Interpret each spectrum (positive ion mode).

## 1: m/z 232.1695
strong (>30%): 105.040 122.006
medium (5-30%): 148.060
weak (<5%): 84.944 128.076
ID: Best ion formula, uncertain: C15H22NO+. Some main peaks are unassigned, so the spectrum may be mixed. It comes off at 77.1 min. CE 35.

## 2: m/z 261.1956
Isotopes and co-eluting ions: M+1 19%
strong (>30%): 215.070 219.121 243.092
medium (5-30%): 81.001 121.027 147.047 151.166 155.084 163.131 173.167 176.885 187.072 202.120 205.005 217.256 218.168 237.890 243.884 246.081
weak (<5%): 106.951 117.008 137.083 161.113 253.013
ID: Best ion formula, uncertain: C16H25N2O+. This ion alone may not settle the call. Some main peaks are unassigned, so the spectrum may be mixed. It comes off at 76.5 min. CE 35.

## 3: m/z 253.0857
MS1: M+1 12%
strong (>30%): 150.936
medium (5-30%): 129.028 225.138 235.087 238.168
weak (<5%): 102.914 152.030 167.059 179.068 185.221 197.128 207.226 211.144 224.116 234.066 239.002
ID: Composition C16H13O3+; not identified further. This scan alone may not settle the call. Some main peaks are unassigned, so the spectrum may be mixed. It comes off at 78.9 min. CE 35.

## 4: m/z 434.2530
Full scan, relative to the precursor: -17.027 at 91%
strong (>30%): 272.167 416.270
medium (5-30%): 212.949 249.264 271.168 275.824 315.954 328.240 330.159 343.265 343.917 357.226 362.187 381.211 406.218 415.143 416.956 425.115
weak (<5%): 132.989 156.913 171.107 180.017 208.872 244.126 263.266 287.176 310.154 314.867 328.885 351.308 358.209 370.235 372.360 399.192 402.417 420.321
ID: Best ion formula, uncertain: C24H36NO6+. This ion alone may not settle the call. It comes off at 78.2 min. CE 35.

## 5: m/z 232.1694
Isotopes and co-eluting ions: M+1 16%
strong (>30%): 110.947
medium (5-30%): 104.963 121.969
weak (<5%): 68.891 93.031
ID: Best ion formula, uncertain: C15H22NO+. Some main peaks are unassigned, so the spectrum may be mixed. It comes off at 79.0 min. CE 35.

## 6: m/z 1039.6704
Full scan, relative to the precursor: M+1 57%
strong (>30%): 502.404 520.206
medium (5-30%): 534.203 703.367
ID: Best ion formula, uncertain: C52H101N2O14P2+. This ion alone may not settle the call. Some main peaks are unassigned, so the spectrum may be mixed. It comes off at 80.5 min. CE 35.

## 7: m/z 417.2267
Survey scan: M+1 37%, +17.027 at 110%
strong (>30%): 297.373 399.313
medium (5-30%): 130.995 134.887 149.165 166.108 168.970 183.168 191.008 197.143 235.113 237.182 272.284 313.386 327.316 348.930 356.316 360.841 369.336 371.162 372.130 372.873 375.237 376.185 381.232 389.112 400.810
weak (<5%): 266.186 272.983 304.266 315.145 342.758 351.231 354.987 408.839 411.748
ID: Best ion formula, uncertain: C24H33O6+. This ion alone may not settle the call. Some main peaks are unassigned, so the spectrum may be mixed. It comes off at 78.2 min. CE 35.

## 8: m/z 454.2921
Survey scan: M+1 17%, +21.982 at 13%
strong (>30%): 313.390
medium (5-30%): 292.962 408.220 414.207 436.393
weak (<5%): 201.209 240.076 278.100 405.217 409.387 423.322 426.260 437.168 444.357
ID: Best ion formula, uncertain: C21H45NO7P+. Some main peaks are unassigned, so the spectrum may be mixed. It comes off at 81.9 min. CE 35.

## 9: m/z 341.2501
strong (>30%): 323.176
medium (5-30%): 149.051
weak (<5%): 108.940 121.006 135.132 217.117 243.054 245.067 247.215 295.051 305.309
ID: Best ion formula, uncertain: C20H37O2S+. This scan alone may not settle the call. Some main peaks are unassigned, so the spectrum may be mixed. It comes off at 80.4 min. CE 35.

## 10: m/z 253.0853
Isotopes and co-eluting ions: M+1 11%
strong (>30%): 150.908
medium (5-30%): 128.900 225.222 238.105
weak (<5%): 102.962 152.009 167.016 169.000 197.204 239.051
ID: Composition C16H13O3+; not identified further. This scan alone may not settle the call. Some main peaks are unassigned, so the spectrum may be mixed. It comes off at 73.5 min. CE 35.

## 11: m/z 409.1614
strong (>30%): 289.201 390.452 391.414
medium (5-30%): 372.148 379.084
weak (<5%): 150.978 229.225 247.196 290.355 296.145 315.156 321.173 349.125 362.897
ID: Best ion formula, uncertain: C22H26NaO6+. This ion alone may not settle the call. Some main peaks are unassigned, so the spectrum may be mixed. The spectrum may be mixed. It comes off at 73.0 min. CE 35.

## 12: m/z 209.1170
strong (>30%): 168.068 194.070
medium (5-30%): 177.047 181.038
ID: Best ion formula, uncertain: C12H17O3+. Some main peaks are unassigned, so the spectrum may be mixed. It comes off at 80.7 min. CE 35.

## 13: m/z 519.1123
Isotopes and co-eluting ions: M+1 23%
strong (>30%): 271.060 [C15H11O5+]
medium (5-30%): 433.107 475.222 501.004
ID: Best ion formula, uncertain: C24H23O13+. It comes off at 71.1 min. CE 35.
Candidates, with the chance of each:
  18% O=C(O)CC(=O)OCC1OC(Oc2cc(O)c3c(=O)cc(-c4ccc(O)cc4)oc3c2)C(O)C(O)C1O as [M+H]+
  15% Malonylgenistin, O=C(O)CC(=O)OCC1OC(Oc2cc(O)c3c(=O)c(-c4ccc(O)cc4)coc3c2)C(O)C(O)C1O as [M+H]+
  7% Pelargonidin 3-O-(6-O-malonyl-glucoside), O=C(O)CC(=O)OCC1OC(Oc2cc3c(O)cc(O)cc3[o+]c2-c2ccc(O)cc2)C(O)C(O)C1O as [M]+
  60% something else

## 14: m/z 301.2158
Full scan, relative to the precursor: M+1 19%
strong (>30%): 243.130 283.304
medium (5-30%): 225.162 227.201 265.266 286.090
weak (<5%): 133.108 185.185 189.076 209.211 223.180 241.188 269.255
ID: Best ion formula, uncertain: C20H29O2+. This scan alone may not settle the call. Some main peaks are unassigned, so the spectrum may be mixed. It comes off at 79.6 min. CE 35.

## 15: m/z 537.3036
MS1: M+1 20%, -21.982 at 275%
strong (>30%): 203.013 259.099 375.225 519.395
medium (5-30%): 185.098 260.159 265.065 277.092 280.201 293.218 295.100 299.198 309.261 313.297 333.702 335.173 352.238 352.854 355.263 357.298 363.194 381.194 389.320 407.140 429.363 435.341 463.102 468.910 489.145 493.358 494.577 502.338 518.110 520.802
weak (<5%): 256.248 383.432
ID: Best ion formula, uncertain: C27H46NaO9+. This ion alone may not settle the call. Some main peaks are unassigned, so the spectrum may be mixed. It comes off at 81.1 min. CE 35.

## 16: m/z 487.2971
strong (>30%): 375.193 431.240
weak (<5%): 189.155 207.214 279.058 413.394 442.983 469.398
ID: Best ion formula, uncertain: C29H44O4P+. Some main peaks are unassigned, so the spectrum may be mixed. It comes off at 78.3 min. CE 35.

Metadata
Listed for the study as a whole: Petroselinum crispum, blank sample
MS platform: LTQ-FT (Thermo Fisher Scientific)
Sample metadata: treatment: greenhouse grown, 34S labeled; organism: Petroselinum crispum; cultivar: Paramount; tissue: shoot
Data set: LC-MS analysis of parsley
